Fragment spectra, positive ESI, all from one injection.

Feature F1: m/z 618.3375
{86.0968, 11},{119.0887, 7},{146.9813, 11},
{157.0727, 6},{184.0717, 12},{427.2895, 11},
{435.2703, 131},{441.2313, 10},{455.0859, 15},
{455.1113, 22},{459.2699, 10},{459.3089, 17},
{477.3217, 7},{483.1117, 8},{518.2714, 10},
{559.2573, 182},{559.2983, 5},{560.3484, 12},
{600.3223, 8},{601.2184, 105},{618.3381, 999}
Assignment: Tentative composition C28H54NNaO10P+. RT 64 s.

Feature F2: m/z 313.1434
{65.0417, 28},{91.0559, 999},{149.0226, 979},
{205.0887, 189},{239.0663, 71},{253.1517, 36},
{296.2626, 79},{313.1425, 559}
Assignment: Composition C19H21O4+; not identified further. A better scan would help confirm this. RT 65 s.

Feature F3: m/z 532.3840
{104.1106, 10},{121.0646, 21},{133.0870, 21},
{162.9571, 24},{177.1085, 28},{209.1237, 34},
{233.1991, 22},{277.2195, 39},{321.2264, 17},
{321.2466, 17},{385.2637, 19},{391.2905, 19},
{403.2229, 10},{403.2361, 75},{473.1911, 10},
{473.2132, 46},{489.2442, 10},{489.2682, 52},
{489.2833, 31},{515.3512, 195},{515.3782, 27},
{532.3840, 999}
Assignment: Composition C28H54NO8+; not identified further. A better scan would help confirm this. RT 66 s.

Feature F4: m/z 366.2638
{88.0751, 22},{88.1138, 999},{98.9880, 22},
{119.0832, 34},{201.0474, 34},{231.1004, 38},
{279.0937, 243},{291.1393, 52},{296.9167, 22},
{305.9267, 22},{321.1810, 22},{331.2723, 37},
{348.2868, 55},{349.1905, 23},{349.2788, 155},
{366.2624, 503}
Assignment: Tentative composition C21H36NO4+. A better scan would help confirm this. Much of the strong signal is not assigned to this ion. RT 68 s.

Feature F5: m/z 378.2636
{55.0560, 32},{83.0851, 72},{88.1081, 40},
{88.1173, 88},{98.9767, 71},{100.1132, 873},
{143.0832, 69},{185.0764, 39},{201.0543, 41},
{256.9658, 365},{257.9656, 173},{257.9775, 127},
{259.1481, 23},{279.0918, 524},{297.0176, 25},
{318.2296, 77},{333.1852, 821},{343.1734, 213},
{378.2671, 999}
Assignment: Tentative composition C22H36NO4+. A better scan would help confirm this. RT 68 s.

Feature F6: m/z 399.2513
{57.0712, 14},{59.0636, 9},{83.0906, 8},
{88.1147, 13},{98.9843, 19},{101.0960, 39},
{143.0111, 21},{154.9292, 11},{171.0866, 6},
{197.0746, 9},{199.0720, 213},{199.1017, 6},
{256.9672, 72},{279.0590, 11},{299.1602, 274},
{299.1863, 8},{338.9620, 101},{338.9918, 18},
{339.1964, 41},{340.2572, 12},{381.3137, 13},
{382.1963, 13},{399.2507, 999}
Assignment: Likely Tri(butoxyethyl)phosphate, CCCCOCCOP(=O)(OCCOCCCC)OCCOCCCC (C18H39O7P, [M+H]+). RT 68 s.

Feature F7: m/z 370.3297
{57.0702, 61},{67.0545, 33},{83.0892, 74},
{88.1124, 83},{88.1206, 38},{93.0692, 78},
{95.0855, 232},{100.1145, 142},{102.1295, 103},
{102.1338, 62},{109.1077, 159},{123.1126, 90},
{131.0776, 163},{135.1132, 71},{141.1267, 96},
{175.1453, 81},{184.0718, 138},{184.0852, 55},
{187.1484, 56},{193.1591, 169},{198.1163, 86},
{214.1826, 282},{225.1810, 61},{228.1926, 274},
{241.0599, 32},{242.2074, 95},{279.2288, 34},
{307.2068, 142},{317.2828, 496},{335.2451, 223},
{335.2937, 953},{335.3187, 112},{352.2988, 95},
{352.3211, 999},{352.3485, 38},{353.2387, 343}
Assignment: Precursor loses H2O to 352.3211, H2O + NH3 to 335.2937. Candidate ion formulas, none certain: C22H44NO3+ (48% of fragment height). If right, neutral C22H43NO3, [M+H]+. Under C22H44NO3+: fragments: 352.3211 C22H42NO2+, 335.2937 C22H39O2+, 317.2828 C22H37O+, 193.1591 C13H21O+, 187.1484 C14H19+, 141.1267 C9H17O+, 95.0855 C7H11+, 93.0692 C7H9+, 88.1124 C5H14N+, 57.0702 C4H9+. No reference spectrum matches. RT 70 s.

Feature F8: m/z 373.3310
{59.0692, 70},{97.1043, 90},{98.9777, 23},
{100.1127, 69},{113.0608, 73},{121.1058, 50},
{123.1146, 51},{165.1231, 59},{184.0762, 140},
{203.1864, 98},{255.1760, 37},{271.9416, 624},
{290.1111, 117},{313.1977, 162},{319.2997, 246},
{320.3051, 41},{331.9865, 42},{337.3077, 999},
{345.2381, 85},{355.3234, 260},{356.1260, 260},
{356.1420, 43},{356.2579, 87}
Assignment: Tentative composition C22H45O4+. RT 70 s.

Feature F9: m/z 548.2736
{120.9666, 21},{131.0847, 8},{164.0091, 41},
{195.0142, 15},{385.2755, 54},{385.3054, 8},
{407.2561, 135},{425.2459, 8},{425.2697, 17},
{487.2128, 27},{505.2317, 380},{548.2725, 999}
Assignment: A weak lead: LPE 22:6, C27H44NO7P, [M+Na]+. (p = 0.67). RT 71 s.
Peak assignments: 164.0091 = C2H8NNaO4P+; 385.2755 = C25H37O3+ loss of C2H7NNaO4P; 407.2561 = C25H36NaO3+ loss of C2H8NO4P; 505.2317 = C25H39NaO7P+ loss of C2H5N; 548.2725 = precursor

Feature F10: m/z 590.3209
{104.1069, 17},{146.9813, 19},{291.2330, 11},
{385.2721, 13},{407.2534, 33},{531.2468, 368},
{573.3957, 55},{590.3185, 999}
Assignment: Probably LPC 22:6, C30H50NO7P, as [M+Na]+. (p = 0.74). RT 76 s.
Peak assignments: 104.1069 = C5H14NO+; 146.9813 = C2H5NaO4P+; 531.2468 = C27H41NaO7P+ loss of C3H9N; 590.3185 = precursor

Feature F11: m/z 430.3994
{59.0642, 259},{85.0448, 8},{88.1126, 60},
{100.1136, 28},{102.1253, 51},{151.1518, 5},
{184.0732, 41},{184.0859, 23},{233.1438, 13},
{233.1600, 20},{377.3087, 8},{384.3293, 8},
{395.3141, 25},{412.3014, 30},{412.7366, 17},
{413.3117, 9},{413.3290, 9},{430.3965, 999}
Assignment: Low-mass fragments fit 100.1136 C6H14N+, 88.1126 C5H14N+. No formula scored well. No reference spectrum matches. RT 77 s.

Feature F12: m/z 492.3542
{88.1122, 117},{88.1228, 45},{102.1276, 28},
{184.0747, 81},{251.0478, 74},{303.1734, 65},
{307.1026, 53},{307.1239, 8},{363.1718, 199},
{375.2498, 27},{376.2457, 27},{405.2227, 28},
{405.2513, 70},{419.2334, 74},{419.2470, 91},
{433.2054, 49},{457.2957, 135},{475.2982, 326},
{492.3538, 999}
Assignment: Low-mass fragments fit 102.1276 C6H16N+, 88.1122 C5H14N+. No formula scored well. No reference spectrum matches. RT 78 s.

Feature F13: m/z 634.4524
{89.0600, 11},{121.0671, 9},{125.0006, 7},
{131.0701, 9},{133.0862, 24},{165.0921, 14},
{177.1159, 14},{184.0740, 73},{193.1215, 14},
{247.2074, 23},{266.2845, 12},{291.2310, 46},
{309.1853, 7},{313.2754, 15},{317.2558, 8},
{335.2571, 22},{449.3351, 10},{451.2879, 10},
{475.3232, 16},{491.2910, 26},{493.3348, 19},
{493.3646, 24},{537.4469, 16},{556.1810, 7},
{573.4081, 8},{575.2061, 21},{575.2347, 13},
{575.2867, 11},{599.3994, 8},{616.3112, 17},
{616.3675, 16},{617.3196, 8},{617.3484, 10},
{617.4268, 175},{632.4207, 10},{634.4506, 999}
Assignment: Precursor loses NH3 to 617.4268. Low-mass fragments fit 89.0600 C4H9O2+. Candidate ion formulas, none certain: C37H61N3NaO4+ (84% of fragment height). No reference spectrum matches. RT 78 s.

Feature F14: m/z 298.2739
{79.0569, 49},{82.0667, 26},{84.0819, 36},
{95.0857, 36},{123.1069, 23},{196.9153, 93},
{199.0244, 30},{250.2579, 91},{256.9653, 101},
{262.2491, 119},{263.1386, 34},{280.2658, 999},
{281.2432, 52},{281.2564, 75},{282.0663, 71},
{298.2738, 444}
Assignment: Composition C18H36NO2+; not identified further. A better scan would help confirm this. (p = 0.96). RT 80 s.
Peak assignments: 280.2658 = C18H34NO+ loss of H2O; 298.2738 = precursor

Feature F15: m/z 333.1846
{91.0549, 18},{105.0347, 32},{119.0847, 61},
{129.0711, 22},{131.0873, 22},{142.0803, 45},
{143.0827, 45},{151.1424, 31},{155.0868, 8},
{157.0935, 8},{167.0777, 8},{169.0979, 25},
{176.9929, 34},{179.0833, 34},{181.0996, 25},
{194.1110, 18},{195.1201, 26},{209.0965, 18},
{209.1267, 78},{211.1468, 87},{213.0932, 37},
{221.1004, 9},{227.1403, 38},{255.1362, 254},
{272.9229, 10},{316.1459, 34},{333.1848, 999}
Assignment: Tentative composition C23H25O2+. RT 80 s.

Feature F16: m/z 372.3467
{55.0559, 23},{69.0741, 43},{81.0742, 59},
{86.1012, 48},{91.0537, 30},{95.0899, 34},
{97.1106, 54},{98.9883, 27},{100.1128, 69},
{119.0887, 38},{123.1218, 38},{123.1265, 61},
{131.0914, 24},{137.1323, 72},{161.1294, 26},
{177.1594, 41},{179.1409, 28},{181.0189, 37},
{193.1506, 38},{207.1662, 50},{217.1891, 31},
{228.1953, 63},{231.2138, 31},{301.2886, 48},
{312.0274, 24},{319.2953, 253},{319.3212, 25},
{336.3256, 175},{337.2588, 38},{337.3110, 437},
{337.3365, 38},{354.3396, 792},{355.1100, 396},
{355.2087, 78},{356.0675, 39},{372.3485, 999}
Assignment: Composition C22H46NO3+; not identified further. A better scan would help confirm this. (p = 0.91). RT 80 s.
Peak assignments: 137.1323 = C10H17+; 228.1953 = C13H26NO2+ loss of C9H20O; 301.2886 = C22H37+ loss of H9NO3; 336.3256 = C22H42NO+ loss of 2 H2O; 337.3110 = C22H41O2+ loss of H2O + NH3; 354.3396 = C22H44NO2+ loss of H2O; 372.3485 = precursor

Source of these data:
Sample origin: Mus musculus
Sample metadata: material: kidney; health: control; genotype: db/m; enos background: +/+
Project: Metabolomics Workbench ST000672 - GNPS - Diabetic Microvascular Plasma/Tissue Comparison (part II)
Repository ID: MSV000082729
